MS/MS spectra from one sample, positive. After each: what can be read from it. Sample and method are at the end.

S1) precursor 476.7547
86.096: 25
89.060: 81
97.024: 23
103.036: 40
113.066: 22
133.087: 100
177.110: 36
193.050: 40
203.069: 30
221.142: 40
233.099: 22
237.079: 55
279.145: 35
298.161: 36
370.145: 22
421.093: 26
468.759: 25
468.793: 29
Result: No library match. No formula scored well. Small ions: 89.060 C4H9O2+, 86.096 C5H12N+. tR 204 s.

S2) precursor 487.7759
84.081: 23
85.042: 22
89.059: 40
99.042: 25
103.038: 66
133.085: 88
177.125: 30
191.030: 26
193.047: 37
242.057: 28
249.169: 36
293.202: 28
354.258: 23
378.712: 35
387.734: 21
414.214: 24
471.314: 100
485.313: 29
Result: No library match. No formula scored well. Small ions: 103.038 C4H7O3+, 89.059 C4H9O2+, 84.081 C5H10N+. tR 207 s.

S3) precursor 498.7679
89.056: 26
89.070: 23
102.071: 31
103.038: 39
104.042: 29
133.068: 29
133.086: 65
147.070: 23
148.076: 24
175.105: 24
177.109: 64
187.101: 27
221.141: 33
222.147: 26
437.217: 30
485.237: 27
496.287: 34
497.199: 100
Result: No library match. No formula scored well. Small ions: 103.038 C4H7O3+, 89.070 C3H9N2O+. tR 207 s.

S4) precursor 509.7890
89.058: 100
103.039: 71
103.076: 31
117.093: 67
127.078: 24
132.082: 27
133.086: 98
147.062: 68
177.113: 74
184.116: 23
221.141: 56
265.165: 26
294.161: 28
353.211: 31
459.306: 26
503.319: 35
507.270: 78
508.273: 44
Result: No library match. No formula scored well. Small ions: 117.093 C6H13O2+, 89.058 C4H9O2+. tR 208 s.

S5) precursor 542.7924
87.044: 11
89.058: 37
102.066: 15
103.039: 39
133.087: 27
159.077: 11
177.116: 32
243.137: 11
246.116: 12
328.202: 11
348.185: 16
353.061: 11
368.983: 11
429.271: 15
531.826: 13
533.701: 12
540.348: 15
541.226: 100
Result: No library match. No formula scored well. Small ions: 89.058 C4H9O2+, 87.044 C4H7O2+. tR 211 s.

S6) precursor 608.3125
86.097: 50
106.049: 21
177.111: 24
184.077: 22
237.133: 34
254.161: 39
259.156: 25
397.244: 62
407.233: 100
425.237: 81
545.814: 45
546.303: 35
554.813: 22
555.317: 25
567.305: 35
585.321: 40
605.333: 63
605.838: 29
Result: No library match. No formula scored well. Small ions: 106.049 C3H8NO3+, 86.097 C5H12N+. tR 214 s.

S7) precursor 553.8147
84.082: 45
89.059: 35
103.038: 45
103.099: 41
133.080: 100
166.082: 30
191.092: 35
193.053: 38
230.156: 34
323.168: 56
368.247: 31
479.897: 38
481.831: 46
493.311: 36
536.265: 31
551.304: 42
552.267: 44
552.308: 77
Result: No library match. No formula scored well. Small ions: 103.099 C3H11N4+, 103.038 C4H7O3+, 89.059 C4H9O2+, 84.082 C5H10N+. tR 214 s.

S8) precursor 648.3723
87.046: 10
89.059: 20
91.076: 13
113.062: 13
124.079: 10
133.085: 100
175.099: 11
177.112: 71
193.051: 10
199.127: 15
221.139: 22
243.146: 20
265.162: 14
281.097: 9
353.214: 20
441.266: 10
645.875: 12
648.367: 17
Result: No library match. No formula scored well. Small ions: 91.076 C4H11O2+, 89.059 C4H9O2+, 87.046 C4H7O2+. tR 220 s.

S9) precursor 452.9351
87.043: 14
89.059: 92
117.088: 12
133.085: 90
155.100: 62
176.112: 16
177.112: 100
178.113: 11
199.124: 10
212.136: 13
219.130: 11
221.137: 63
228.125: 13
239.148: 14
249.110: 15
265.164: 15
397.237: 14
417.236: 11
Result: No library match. No formula scored well. Small ions: 89.059 C4H9O2+, 87.043 C4H7O2+. tR 222 s.

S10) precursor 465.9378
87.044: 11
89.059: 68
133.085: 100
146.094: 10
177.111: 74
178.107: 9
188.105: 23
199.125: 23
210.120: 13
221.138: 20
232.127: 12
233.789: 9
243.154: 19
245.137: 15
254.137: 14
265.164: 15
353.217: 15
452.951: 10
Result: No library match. No formula scored well. Small ions: 89.059 C4H9O2+, 87.044 C4H7O2+. tR 222 s.

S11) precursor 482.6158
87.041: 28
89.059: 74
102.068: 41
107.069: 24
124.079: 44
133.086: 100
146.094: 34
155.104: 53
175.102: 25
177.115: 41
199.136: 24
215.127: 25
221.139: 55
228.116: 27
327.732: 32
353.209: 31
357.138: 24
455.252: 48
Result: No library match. No formula scored well. Small ions: 107.069 C4H11O3+, 89.059 C4H9O2+. tR 226 s.

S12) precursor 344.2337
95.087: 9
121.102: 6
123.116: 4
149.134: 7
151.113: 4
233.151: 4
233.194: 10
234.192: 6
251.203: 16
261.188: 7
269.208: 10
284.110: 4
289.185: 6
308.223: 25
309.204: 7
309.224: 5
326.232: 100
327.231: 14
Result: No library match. No formula scored well. Small ions: 149.134 C11H17+, 121.102 C9H13+, 95.087 C7H11+. tR 233 s.

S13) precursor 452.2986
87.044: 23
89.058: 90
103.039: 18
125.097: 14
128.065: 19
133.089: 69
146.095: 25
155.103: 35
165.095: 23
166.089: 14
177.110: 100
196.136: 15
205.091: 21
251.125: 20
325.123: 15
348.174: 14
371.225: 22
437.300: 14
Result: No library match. No formula scored well. Small ions: 103.039 C4H7O3+, 89.058 C4H9O2+, 87.044 C4H7O2+. tR 235 s.

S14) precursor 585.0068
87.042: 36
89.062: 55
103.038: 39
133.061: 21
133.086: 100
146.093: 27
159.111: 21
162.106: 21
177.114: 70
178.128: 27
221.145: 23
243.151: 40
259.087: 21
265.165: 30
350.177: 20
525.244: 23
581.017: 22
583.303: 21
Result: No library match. No formula scored well. Small ions: 103.038 C4H7O3+, 87.042 C4H7O2+. tR 235 s.

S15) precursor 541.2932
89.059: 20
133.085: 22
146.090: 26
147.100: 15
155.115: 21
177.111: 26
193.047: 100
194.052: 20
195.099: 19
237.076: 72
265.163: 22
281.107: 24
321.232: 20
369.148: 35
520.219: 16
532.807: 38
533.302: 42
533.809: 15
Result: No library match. No formula scored well. Small ions: 146.090 C5H12N3O2+, 89.059 C4H9O2+. tR 238 s.

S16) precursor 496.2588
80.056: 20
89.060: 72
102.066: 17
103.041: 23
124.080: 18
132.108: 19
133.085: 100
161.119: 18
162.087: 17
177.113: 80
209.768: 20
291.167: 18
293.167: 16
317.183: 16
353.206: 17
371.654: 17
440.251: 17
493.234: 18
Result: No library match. No formula scored well. Small ions: 89.060 C4H9O2+. tR 240 s.

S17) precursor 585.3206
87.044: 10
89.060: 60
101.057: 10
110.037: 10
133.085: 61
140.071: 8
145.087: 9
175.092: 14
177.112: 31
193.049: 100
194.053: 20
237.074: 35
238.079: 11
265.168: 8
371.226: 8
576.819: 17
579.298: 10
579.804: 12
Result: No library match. No formula scored well. Small ions: 89.060 C4H9O2+, 87.044 C4H7O2+. tR 241 s.

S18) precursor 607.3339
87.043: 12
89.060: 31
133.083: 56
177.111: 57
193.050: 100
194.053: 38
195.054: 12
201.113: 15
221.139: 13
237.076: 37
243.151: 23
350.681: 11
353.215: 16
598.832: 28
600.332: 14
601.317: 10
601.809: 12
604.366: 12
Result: Tentative composition C27H52NaO13+. This ion alone may not settle the call. tR 242 s.
Annotated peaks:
  m/z 353.215 C16H33O8+
  m/z 237.076 C12H13O5+
  m/z 221.139 C10H21O5+
  m/z 201.113 C10H17O4+
  m/z 193.050 C10H9O4+
  m/z 177.111 C8H17O4+
  m/z 89.060 C4H9O2+
  m/z 87.043 C4H7O2+

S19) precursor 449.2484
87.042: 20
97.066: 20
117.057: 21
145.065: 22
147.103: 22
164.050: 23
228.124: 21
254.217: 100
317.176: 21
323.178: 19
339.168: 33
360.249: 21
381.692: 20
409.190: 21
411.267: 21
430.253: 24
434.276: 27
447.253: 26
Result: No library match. No formula scored well. Small ions: 97.066 C6H9O+, 87.042 C4H7O2+. tR 271 s.

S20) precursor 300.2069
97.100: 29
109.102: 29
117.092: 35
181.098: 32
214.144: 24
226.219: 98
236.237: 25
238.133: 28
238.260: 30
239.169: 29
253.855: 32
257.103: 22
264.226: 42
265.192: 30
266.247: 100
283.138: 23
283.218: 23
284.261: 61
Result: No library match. No formula scored well. Small ions: 109.102 C8H13+, 97.100 C7H13+. tR 273 s.

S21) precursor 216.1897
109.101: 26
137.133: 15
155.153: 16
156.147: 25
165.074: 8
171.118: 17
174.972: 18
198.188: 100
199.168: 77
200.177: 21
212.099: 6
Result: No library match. No formula scored well. Small ions: 137.133 C10H17+. tR 274 s.

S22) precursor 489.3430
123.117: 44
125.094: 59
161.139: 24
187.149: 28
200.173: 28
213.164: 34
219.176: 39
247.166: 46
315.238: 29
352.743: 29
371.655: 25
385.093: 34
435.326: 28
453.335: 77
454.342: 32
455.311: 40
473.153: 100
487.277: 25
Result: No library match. No formula scored well. Small ions: 161.139 C6H17N4O+, 123.117 C9H15+. tR 301 s.

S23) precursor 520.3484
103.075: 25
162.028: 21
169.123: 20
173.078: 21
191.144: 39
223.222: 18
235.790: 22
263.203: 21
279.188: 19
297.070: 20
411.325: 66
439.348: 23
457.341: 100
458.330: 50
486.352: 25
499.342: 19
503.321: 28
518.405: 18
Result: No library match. Ranked ion formulas (unconfirmed): C32H46N3O3+ (79% of fragment height). Precursor loses NH3 to 503.321. tR 330 s.

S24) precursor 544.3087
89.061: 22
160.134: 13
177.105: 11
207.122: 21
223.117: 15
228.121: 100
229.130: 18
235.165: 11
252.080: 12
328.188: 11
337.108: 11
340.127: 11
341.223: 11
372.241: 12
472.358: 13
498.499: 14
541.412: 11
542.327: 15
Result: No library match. No formula scored well. Small ions: 89.061 C4H9O2+. tR 334 s.

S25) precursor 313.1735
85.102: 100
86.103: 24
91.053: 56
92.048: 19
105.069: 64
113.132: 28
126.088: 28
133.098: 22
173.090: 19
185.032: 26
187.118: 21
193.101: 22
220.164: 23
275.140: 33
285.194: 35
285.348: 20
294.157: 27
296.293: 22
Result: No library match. Ranked ion formulas (unconfirmed): C15H25N2O5+ (64% of fragment height). Small ions: 113.132 C8H17+, 85.102 C6H13+. tR 348 s.

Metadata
Organism: Homo sapiens
Acquired on: maXis
Preparation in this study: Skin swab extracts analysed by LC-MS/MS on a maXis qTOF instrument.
Material: skin swab extract
Data set: skin swabs
